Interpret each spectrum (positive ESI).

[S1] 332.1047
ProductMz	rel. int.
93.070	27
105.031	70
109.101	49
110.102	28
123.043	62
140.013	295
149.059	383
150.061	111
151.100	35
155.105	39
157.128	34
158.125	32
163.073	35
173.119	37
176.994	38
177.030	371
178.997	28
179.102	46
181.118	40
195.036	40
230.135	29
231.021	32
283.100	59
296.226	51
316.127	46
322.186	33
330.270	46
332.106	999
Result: Fragments with one fitting formula: 109.101 C8H13+, 93.070 C7H9+. RT 260 s.

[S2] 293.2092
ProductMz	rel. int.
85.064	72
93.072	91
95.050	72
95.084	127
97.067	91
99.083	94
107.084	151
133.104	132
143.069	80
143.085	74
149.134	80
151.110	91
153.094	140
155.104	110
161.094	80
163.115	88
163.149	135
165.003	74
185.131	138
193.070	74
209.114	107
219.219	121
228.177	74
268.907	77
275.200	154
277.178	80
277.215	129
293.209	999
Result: Ion formula probably C18H29O3+. This scan alone may not settle the call. RT 256 s.

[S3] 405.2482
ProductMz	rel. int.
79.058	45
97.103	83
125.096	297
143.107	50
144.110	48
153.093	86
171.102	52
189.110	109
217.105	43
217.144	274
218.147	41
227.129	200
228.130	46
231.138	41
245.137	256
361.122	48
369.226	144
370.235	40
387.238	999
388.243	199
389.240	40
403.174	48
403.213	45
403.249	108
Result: Ion formula probably C20H37O8+. RT 243 s.
Peak formulas, by exact mass: 387.238 = C20H35O7+ loss of H2O; 369.226 = C20H33O6+ loss of 2 H2O; 245.137 = C12H21O5+; 217.144 = C11H21O4+; 171.102 = C9H15O3+; 143.107 = C8H15O2+; 125.096 = C8H13O+

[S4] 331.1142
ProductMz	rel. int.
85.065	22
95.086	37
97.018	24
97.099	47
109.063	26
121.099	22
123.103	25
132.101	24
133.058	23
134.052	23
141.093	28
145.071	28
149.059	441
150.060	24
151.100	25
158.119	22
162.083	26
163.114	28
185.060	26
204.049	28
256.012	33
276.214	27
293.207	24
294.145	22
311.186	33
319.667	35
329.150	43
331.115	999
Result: Ion formula probably C16H20NaO6+. This scan alone may not settle the call. RT 247 s.
Peak formulas, by exact mass: 331.115 = precursor; 149.059 = C9H9O2+; 109.063 = C5H10NaO+; 95.086 = C7H11+; 85.065 = C5H9O+

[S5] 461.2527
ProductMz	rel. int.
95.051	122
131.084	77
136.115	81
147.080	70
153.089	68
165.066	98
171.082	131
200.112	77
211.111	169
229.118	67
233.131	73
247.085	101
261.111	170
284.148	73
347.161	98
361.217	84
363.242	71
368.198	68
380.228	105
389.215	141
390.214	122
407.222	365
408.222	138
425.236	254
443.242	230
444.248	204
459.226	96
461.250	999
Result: Composition C26H37O7+; not identified further. RT 244 s.

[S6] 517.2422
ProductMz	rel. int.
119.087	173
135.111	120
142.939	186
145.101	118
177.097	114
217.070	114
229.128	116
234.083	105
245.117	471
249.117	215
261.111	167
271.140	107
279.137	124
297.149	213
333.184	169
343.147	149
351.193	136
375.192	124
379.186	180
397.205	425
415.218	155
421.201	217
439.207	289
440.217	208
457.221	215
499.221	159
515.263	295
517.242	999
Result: Composition C28H37O9+; not identified further. This scan alone may not settle the call. RT 250 s.

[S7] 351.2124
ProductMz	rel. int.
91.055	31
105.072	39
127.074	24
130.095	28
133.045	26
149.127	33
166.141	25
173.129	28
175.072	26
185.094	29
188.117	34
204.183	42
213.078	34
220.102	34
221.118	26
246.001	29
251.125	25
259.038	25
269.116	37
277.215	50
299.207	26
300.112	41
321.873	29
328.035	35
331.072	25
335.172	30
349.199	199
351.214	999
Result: Fragments with one fitting formula: 149.127 C6H17N2O2+, 91.055 C7H7+. Possible markers: 91.055 (benzyl or tropylium). RT 261 s.

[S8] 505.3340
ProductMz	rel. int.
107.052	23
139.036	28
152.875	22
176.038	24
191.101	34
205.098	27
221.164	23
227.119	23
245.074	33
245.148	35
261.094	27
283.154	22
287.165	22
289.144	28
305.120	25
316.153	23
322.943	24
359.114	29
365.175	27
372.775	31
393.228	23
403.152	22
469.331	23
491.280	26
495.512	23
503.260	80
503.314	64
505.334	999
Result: Composition C24H50NaO9+; not identified further. This ion alone may not settle the call. RT 254 s.

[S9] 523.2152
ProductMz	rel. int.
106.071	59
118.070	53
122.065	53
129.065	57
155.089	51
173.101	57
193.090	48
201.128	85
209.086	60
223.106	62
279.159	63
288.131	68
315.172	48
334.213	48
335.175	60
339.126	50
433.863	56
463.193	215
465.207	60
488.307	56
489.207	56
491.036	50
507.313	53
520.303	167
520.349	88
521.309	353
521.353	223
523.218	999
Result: Precursor loses C2H4O2 to 463.193. RT 260 s.

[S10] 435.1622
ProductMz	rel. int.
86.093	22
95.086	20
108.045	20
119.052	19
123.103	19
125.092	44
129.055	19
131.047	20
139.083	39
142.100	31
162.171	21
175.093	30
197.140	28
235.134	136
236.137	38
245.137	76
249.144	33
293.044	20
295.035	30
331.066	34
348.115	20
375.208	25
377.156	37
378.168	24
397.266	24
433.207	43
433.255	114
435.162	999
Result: Ion formula probably C20H28NaO9+. This scan alone may not settle the call. RT 247 s.

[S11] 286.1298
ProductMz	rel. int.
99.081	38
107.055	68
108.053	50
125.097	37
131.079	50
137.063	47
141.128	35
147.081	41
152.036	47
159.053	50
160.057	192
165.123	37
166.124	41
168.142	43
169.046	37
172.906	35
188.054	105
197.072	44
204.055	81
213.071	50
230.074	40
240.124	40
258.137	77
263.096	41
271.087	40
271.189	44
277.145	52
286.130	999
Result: Ion formula probably C14H16N5O2+. RT 251 s.

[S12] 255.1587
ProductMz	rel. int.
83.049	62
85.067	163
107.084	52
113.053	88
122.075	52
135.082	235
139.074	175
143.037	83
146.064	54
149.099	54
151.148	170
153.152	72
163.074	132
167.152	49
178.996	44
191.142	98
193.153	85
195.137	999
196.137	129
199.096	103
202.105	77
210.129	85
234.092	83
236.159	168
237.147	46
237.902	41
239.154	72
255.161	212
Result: Ion formula probably C14H23O4+. RT 261 s.
Peak formulas, by exact mass: 255.161 = precursor; 237.147 = C14H21O3+ loss of H2O; 199.096 = C10H15O4+ loss of C4H8; 195.137 = C12H19O2+ loss of C2H4O2; 191.142 = C13H19O+ loss of CH2O2 + H2O; 151.148 = C11H19+; 139.074 = C8H11O2+; 83.049 = C5H7O+

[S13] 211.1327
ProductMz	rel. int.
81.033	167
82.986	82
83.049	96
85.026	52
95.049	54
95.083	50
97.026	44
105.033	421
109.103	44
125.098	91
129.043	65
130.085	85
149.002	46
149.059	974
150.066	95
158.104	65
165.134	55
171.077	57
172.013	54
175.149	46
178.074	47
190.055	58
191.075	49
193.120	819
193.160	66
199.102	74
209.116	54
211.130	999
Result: Precursor loses H2O to 193.120. Fragments with one fitting formula: 95.049 C6H7O+. RT 258 s.

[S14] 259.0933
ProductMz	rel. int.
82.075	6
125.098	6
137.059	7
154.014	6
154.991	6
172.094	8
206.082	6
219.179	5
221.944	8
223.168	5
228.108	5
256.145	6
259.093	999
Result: Ion formula probably C13H16NaO4+. This scan alone may not settle the call. RT 248 s.

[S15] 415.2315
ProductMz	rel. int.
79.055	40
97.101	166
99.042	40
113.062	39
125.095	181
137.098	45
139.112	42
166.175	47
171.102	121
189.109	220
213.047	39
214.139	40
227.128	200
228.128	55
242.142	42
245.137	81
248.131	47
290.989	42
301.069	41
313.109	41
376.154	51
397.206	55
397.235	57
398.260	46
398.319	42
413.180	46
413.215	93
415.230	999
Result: Ion formula probably C21H35O8+. This scan alone may not settle the call. RT 249 s.

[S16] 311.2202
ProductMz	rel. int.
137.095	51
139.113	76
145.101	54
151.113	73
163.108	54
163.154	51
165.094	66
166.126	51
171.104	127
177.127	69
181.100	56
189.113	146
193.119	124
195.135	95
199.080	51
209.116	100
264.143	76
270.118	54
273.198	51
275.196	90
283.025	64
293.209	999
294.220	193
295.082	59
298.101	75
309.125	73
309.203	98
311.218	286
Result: Likely formula C18H30O4 ([M+H]+, ion C18H31O4+). This scan alone may not settle the call. RT 255 s.
Chance of each structure for C18H30O4 [M+H]+: Plymuthipyranone B, CCCCCCCCCC1CC(=O)C(=C(O)CCC)C(=O)O1, p=0.07; something else, p=0.93
Peak formulas, by exact mass: 311.218 = precursor; 293.209 = C18H29O3+ loss of H2O; 209.116 = C12H17O3+; 177.127 = C12H17O+; 145.101 = C11H13+; 137.095 = C9H13O+

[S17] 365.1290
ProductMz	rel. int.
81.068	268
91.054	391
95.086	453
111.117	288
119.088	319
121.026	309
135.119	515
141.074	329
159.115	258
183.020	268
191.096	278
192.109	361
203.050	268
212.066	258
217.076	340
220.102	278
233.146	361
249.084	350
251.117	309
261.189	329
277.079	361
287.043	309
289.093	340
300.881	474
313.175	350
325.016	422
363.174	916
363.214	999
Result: Fragments with one fitting formula: 95.086 C7H11+, 91.054 C7H7+. Possible markers: 91.054 (benzyl or tropylium). RT 251 s.

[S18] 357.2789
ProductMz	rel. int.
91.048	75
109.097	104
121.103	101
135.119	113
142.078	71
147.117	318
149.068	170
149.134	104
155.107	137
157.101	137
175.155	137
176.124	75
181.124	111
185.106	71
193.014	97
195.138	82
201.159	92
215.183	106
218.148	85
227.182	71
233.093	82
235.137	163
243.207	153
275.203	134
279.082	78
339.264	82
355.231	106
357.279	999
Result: Composition C24H37O2+; not identified further. RT 246 s.

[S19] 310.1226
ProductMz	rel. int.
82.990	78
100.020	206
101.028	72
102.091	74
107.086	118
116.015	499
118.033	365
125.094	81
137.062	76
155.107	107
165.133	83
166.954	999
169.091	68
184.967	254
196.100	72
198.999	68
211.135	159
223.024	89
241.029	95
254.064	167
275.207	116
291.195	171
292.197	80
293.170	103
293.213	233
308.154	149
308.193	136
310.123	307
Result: Ion formula probably C12H25NO4PS+. This scan alone may not settle the call. RT 261 s.

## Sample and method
Species: Homo sapiens
Acquired on: maXis
This injection: material: feces
Project: Danone fermentation study
Tags: fecal, fermentation, fermented foods
